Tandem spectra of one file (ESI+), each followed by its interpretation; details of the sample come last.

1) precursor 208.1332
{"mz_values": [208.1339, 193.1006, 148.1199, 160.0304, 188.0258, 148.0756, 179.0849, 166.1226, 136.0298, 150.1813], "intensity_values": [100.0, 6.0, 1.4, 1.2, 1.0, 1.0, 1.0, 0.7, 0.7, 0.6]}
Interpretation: Best ion formula, uncertain: C12H18NO2+. tR 7.2 min.

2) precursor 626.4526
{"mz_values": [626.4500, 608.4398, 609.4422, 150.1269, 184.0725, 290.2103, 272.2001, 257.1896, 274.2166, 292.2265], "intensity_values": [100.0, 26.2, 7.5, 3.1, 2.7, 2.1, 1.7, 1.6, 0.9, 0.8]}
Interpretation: Best ion formula, uncertain: C37H60N3O5+. tR 7.2 min.
Fragment ions: 150.1269 = C10H16N+; 184.0725 = C9H12O4+•; 257.1896 = C18H25O+; 272.2001 = C18H26NO+; 290.2103 = C18H28NO2+; 608.4398 = C37H58N3O4+ loss of H2O; 626.4500 = C37H60N3O5+ precursor

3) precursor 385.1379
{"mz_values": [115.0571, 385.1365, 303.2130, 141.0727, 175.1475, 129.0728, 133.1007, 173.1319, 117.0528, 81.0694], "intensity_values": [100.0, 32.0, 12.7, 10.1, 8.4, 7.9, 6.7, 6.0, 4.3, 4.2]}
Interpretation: Fragments with one fitting formula: 173.1319 C13H17+, 133.1007 C10H13+. tR 7.2 min.

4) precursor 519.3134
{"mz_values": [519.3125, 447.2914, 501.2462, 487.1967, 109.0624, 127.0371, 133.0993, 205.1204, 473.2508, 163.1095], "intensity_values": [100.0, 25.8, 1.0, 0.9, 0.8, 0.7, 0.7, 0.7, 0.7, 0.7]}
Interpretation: Likely formula C24H48O10 ([M+Na]+, ion C24H48NaO10+). Class: Carboxylic acids and derivatives. A better scan would help confirm this. tR 7.2 min.
Structure candidates for C24H48O10 [M+Na]+, most likely first: CCCCCCCOCCOCCOCCOCCOCCOCCOCCOCCC(=O)O (35%); CC(O)COC(C)COC(C)COC(C)COC(C)COC(C)COC(C)COCCC(=O)O (5%); other (60%)
Fragment ions: 447.2914 = C21H44NaO8+ loss of C3H4O2; 519.3125 = C24H48NaO10+ precursor

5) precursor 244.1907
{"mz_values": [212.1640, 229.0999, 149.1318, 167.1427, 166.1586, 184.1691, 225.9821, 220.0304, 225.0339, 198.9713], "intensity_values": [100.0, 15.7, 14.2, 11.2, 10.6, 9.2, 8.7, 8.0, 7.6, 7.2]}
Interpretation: Likely formula C13H25NO3 ([M+H]+, ion C13H26NO3+). tR 7.2 min.
Fragment ions: 149.1318 = C11H17+ loss of C2H9NO3; 166.1586 = C11H20N+ loss of C2H6O3; 167.1427 = C11H19O+ loss of C2H7NO2; 184.1691 = C11H22NO+ loss of C2H4O2; 212.1640 = C12H22NO2+ loss of CH4O

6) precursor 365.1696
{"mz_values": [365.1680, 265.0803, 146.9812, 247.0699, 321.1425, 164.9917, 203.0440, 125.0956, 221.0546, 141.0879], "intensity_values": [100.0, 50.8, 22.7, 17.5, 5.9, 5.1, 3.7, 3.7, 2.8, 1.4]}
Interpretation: Likely bis(2-butoxyethyl) 2-hydroxyethyl phosphate, CCCCOCCOP(=O)(OCCO)OCCOCCCC (C14H31O7P, [M+Na]+). Class: Organic phosphoric acids and derivatives. tR 7.3 min.
Structure candidates for C14H31O7P [M+Na]+, most likely first: bis(2-butoxyethyl) 2-hydroxyethyl phosphate, CCCCOCCOP(=O)(OCCO)OCCOCCCC (73%); other (27%)
Fragment ions: 125.0956 = C8H13O+; 146.9812 = C2H5NaO4P+; 164.9917 = C2H7NaO5P+; 203.0440 = C6H13NaO4P+; 221.0546 = C6H15NaO5P+; 247.0699 = C8H17NaO5P+; 265.0803 = C8H19NaO6P+; 321.1425 = C12H27NaO6P+ loss of C2H4O; 365.1680 = C14H31NaO7P+ precursor

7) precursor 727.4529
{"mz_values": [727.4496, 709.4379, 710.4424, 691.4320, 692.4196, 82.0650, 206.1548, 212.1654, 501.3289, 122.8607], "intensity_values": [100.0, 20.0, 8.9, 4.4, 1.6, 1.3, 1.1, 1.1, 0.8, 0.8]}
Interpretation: Likely formula C41H62N2O9 ([M+H]+, ion C41H63N2O9+). tR 7.3 min.
Fragment ions: 82.0650 = C5H8N+; 709.4379 = C41H61N2O8+ loss of H2O; 727.4496 = C41H63N2O9+ precursor

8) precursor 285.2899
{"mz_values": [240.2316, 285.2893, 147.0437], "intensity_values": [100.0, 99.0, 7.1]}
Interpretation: Tentatively N-[3-(Dimethylamino)propyl]dodecanamide, CCCCCCCCCCCC(=O)NCCCN(C)C or a related isomer (C17H36N2O, [M+H]+). Class: Fatty Acyls. tR 7.3 min.
Structure candidates for C17H36N2O [M+H]+, most likely first: N-[3-(Dimethylamino)propyl]dodecanamide, CCCCCCCCCCCC(=O)NCCCN(C)C (66%); other (34%)
Fragment ions: 240.2316 = C15H30NO+ loss of C2H7N; 285.2893 = C17H37N2O+ precursor

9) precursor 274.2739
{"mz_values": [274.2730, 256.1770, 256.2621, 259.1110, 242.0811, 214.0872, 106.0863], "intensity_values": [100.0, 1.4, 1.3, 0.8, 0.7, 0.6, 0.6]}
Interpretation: Composition C16H36NO2+; not identified further. tR 7.4 min.

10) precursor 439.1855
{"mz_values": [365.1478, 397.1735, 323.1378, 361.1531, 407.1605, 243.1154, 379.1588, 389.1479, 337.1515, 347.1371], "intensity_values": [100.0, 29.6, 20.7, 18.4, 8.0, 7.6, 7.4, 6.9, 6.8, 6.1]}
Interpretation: Likely formula C24H26N2O6 ([M+H]+, ion C24H27N2O6+). tR 7.4 min.
Fragment ions: 243.1154 = C19H15+; 323.1378 = C19H19N2O3+; 347.1371 = C21H19N2O3+ loss of C3H8O3; 361.1531 = C22H21N2O3+ loss of C2H6O3; 365.1478 = C21H21N2O4+ loss of C3H6O2; 389.1479 = C23H21N2O4+ loss of CH6O2; 397.1735 = C22H25N2O5+ loss of C2H2O

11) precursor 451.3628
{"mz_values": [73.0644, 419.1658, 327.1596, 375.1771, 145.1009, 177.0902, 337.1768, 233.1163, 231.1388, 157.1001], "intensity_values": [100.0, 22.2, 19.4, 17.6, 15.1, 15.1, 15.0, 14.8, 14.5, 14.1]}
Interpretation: Composition C24H51O7+; not identified further. A better scan would help confirm this. tR 7.4 min.

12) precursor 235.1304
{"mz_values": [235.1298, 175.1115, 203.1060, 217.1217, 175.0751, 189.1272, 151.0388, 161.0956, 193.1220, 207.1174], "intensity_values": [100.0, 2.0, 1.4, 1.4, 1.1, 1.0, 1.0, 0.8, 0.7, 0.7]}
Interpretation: Best ion formula, uncertain: C12H20NaO3+. tR 7.5 min.

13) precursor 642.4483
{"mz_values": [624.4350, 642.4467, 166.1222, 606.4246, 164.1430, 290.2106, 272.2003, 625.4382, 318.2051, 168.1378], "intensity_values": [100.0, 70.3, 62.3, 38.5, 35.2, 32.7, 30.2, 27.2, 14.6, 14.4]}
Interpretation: Likely formula C37H59N3O6 ([M+H]+, ion C37H60N3O6+). tR 7.5 min.
Fragment ions: 164.1430 = C11H18N+; 166.1222 = C10H16NO+; 168.1378 = C10H18NO+; 272.2003 = C18H26NO+; 290.2106 = C18H28NO2+; 318.2051 = C19H28NO3+; 606.4246 = C37H56N3O4+ loss of 2 H2O; 624.4350 = C37H58N3O5+ loss of H2O; 642.4467 = C37H60N3O6+ precursor

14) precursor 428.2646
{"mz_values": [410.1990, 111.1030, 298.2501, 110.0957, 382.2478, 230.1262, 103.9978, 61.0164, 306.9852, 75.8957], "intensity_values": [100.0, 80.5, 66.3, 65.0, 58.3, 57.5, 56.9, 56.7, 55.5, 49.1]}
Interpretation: Best ion formula, uncertain: C22H38NO7+. A better scan would help confirm this. tR 7.6 min.

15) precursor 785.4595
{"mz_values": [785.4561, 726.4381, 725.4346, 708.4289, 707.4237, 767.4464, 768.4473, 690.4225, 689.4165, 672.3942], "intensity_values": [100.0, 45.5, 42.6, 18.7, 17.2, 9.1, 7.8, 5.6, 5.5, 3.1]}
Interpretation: Mass differences fit H2O to 767.4464, C2H4O2 to 725.4346. tR 7.7 min.

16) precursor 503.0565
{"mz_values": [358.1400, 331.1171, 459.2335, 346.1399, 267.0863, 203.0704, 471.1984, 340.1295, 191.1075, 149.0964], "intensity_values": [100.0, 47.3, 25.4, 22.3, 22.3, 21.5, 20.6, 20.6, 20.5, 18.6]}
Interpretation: Not annotated. tR 7.7 min.

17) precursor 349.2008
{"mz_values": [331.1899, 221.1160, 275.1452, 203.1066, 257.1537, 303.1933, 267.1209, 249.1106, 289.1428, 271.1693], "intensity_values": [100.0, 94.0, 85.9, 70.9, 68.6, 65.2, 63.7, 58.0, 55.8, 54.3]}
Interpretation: Likely formula C20H28O5 ([M+H]+, ion C20H29O5+). tR 7.7 min.
Fragment ions: 203.1066 = C13H15O2+; 221.1160 = C13H17O3+; 249.1106 = C14H17O4+; 267.1209 = C14H19O5+ loss of C6H10; 289.1428 = C17H21O4+ loss of C3H8O; 303.1933 = C19H27O3+ loss of CH2O2; 331.1899 = C20H27O4+ loss of H2O

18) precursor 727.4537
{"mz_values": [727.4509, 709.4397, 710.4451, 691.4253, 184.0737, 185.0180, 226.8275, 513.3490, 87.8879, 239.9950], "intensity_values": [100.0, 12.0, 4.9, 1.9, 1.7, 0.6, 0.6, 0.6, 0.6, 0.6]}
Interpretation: Likely formula C41H62N2O9 ([M+H]+, ion C41H63N2O9+). tR 7.7 min.
Fragment ions: 185.0180 = C6H5N2O5+; 709.4397 = C41H61N2O8+ loss of H2O; 727.4509 = C41H63N2O9+ precursor

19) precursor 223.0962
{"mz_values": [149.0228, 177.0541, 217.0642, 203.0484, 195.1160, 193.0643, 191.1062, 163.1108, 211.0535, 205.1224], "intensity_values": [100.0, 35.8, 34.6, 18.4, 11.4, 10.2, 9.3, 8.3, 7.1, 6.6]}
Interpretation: Tentatively Diethyl phthalate, CCOC(=O)c1ccccc1C(=O)OCC (C12H14O4, [M+H]+). tR 7.8 min.
Structure candidates for C12H14O4 [M+H]+, most likely first: Diethyl phthalate, CCOC(=O)c1ccccc1C(=O)OCC (64%); other (36%)
Fragment ions: 149.0228 = C8H5O3+ loss of C4H10O; 177.0541 = C10H9O3+ loss of C2H6O

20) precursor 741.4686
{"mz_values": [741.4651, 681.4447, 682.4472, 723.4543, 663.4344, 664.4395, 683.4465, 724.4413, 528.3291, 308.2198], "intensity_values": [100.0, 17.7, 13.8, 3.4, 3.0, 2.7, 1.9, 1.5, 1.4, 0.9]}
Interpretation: Best ion formula, uncertain: C45H66NaO7+. A better scan would help confirm this. tR 7.8 min.

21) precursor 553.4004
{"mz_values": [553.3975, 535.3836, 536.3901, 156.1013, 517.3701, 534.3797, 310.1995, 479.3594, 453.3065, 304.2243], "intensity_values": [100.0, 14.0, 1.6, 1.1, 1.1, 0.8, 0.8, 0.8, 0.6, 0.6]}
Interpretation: Best ion formula, uncertain: C34H53N2O4+. tR 7.8 min.

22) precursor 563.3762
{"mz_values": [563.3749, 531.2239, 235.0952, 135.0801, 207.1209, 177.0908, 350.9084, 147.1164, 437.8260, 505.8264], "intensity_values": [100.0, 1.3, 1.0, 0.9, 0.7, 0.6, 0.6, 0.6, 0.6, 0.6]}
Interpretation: Best ion formula, uncertain: C27H56NaO10+. Another ion of the same compound would help confirm this. tR 7.9 min.

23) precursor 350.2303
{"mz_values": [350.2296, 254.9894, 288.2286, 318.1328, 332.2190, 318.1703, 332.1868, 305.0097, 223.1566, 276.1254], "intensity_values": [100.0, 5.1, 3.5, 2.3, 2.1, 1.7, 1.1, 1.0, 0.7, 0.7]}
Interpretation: Composition C18H33NNaO4+; not identified further. A better scan would help confirm this. tR 7.9 min.

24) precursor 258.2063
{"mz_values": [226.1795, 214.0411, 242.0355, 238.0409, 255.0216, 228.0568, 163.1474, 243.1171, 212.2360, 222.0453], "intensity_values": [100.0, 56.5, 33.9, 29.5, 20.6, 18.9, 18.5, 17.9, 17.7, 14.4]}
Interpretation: Composition C14H28NO3+; not identified further. A better scan would help confirm this. tR 8.0 min.

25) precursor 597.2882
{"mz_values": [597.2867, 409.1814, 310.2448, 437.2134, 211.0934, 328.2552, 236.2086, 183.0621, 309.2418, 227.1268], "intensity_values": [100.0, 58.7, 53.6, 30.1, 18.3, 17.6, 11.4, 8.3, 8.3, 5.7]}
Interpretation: Best ion formula, uncertain: C28H46NaO12+. A better scan would help confirm this. tR 8.0 min.
Fragment ions: 183.0621 = C7H12NaO4+; 211.0934 = C9H16NaO4+; 227.1268 = C12H19O4+; 309.2418 = C19H33O3+; 409.1814 = C19H30NaO8+; 437.2134 = C21H34NaO8+; 597.2867 = C28H46NaO12+ precursor

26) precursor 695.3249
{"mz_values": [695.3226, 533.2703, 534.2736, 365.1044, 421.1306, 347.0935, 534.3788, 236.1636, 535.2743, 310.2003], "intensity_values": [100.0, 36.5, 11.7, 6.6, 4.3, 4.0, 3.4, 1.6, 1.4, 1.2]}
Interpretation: Best ion formula, uncertain: C33H52NaO14+. tR 8.0 min.
Fragment ions: 347.0935 = C12H20NaO10+; 365.1044 = C12H22NaO11+; 421.1306 = C15H26NaO12+; 533.2703 = C27H42NaO9+; 695.3226 = C33H52NaO14+ precursor

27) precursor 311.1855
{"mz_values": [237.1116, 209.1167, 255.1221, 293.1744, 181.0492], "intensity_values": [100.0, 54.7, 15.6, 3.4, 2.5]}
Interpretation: Likely formula C17H26O5 ([M+H]+, ion C17H27O5+). tR 8.1 min.
Fragment ions: 209.1167 = C12H17O3+; 237.1116 = C13H17O4+ loss of C4H10O; 255.1221 = C13H19O5+ loss of C4H8

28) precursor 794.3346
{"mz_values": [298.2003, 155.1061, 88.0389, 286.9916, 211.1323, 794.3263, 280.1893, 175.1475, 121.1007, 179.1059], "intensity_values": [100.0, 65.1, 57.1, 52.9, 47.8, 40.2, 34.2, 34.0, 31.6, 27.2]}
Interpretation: Fragments with one fitting formula: 155.1061 C9H15O2+, 121.1007 C9H13+, 88.0389 C3H6NO2+. tR 8.1 min.

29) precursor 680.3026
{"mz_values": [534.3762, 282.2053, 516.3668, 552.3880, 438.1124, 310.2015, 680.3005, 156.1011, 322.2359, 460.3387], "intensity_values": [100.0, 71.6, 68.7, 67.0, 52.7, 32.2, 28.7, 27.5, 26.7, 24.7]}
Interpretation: Fragments with one fitting formula: 156.1011 C8H14NO2+. tR 8.1 min.

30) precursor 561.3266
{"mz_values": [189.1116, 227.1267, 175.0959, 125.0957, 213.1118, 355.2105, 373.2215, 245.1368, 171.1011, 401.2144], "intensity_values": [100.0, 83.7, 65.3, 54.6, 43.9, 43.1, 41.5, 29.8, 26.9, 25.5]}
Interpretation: Best ion formula, uncertain: C28H49O11+. tR 8.1 min.
Fragment ions: 125.0957 = C8H13O+; 171.1011 = C9H15O3+; 175.0959 = C8H15O4+; 189.1116 = C9H17O4+; 213.1118 = C11H17O4+; 227.1267 = C12H19O4+; 245.1368 = C12H21O5+; 355.2105 = C19H31O6+; 373.2215 = C19H33O7+; 401.2144 = C20H33O8+

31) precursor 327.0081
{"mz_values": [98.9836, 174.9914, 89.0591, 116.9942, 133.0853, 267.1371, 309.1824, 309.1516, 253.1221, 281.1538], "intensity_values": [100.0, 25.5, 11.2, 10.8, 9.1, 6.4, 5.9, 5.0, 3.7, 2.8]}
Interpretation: Likely formula C9H18Cl3O4P ([M+H]+, ion C9H19Cl3O4P+). A better scan would help confirm this. tR 8.2 min.
Structure candidates for C9H18Cl3O4P [M+H]+, most likely first: Tris(1-chloro-2-propyl)phosphate, CC(CCl)OP(=O)(OC(C)CCl)OC(C)CCl (17%); Tris(2-chloropropyl) phosphate, CC(Cl)COP(=O)(OCC(C)Cl)OCC(C)Cl (9%); other (74%)

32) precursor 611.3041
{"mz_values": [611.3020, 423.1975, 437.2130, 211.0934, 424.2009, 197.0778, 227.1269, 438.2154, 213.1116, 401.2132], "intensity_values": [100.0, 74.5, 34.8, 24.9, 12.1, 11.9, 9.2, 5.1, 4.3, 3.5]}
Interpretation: Best ion formula, uncertain: C29H48NaO12+. tR 8.3 min.
Fragment ions: 197.0778 = C8H14NaO4+; 211.0934 = C9H16NaO4+; 213.1116 = C11H17O4+; 227.1269 = C12H19O4+; 401.2132 = C18H34NaO8+; 423.1975 = C20H32NaO8+; 437.2130 = C21H34NaO8+; 611.3020 = C29H48NaO12+ precursor

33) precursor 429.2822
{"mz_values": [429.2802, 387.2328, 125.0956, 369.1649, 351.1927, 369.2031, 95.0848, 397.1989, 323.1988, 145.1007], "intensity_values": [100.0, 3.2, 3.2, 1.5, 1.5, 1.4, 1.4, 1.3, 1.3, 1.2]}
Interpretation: Tentatively C=CCOCC(C)OCC(C)OCC(C)OCC(C)OCC(C)OCC(C)O (C21H42O7, [M+Na]+). Class: Organooxygen compounds. Another ion of the same compound would help confirm this. tR 8.3 min.
Fragment ions: 95.0848 = C7H11+; 125.0956 = C8H13O+; 145.1007 = C11H13+; 387.2328 = C18H36NaO7+ loss of C3H6; 429.2802 = C21H42NaO7+ precursor

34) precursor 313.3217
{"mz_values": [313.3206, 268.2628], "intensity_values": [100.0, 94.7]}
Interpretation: Likely N-[3-(dimethylamino)propyl]tetradecanamide, CCCCCCCCCCCCCC(=O)NCCCN(C)C or a close isomer (C19H40N2O, [M+H]+). tR 8.4 min.
Structure candidates for C19H40N2O [M+H]+, most likely first: N-[3-(dimethylamino)propyl]tetradecanamide, CCCCCCCCCCCCCC(=O)NCCCN(C)C (73%); N-[3-(dimethylamino)propyl]-2-hexyloctanamide, CCCCCCC(CCCCCC)C(=O)NCCCN(C)C (3%); other (24%)
Fragment ions: 268.2628 = C17H34NO+ loss of C2H7N; 313.3206 = C19H41N2O+ precursor

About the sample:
Source given for the study: environmental samples
Mass spectrometer: LTQ Orbitrap Elite
Sample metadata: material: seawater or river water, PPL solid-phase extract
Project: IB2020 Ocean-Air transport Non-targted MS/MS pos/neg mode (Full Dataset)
